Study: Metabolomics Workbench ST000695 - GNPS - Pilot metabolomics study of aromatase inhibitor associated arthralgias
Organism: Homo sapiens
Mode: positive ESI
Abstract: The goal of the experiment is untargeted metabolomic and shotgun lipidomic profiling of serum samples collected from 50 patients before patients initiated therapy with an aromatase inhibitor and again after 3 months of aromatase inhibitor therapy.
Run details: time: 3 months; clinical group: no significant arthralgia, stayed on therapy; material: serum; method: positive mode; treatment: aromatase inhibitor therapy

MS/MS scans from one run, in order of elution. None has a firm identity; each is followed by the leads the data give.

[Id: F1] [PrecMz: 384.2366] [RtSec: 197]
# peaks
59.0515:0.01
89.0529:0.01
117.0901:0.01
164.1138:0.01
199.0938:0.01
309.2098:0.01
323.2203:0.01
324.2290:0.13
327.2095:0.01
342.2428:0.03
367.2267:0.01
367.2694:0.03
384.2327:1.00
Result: Formula candidates: C20H34NO6+ 0.13.

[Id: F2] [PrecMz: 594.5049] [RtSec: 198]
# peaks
265.2160:0.03
279.2321:0.06 = C18H31O2+
293.2478:0.02
405.3705:0.12
419.3901:0.05 = C28H51O2+ loss of C8H17NO3
435.3471:0.03
449.3636:0.03
463.3867:0.02
477.3891:0.07
523.4487:0.05 = C36H59O2+ loss of H9NO3
541.4571:0.14
559.4697:1.00 = C36H63O4+ loss of H2O + NH3
577.4775:0.69
Result: Likely formula C36H64O5 ([M+NH4]+, ion C36H68NO5+).

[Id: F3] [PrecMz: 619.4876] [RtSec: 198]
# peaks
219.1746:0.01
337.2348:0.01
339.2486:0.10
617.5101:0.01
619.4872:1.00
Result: Ion formula probably C36H68NaO6+. A better scan would help confirm this.

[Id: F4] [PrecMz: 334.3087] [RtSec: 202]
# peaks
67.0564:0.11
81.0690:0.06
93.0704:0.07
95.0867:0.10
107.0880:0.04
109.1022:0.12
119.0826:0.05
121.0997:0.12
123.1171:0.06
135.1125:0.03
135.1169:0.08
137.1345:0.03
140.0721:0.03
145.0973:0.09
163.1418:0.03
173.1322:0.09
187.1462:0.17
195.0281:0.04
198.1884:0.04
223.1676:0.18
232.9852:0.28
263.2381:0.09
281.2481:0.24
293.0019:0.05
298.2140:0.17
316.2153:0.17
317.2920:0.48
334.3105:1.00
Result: Ion formula probably C22H40NO+. Much of the strong signal is not assigned to this ion.

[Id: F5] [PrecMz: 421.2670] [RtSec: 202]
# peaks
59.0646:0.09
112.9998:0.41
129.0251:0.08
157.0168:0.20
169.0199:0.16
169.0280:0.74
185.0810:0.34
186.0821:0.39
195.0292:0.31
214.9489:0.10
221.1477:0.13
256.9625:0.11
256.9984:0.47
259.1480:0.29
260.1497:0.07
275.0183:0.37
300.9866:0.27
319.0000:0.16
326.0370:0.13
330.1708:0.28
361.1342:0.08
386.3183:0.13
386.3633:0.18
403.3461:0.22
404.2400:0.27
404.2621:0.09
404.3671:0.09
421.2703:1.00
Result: Ion formula probably C23H37N2O5+.

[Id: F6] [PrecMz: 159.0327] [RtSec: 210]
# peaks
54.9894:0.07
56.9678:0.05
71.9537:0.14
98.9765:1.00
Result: Reads as inorganic or metal-containing ion.

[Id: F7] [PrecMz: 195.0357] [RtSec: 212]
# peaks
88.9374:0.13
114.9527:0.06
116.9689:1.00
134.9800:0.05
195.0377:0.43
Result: Reads as inorganic or metal-containing ion.

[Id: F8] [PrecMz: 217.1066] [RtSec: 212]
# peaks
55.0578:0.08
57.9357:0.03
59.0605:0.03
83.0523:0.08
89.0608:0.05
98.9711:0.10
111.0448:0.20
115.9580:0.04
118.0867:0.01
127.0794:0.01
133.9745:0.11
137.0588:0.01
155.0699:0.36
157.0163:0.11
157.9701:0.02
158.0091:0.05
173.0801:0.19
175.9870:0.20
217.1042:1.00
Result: Fragments with one fitting formula: 111.0448 C6H7O2+, 89.0608 C4H9O2+, 59.0605 C2H7N2+.
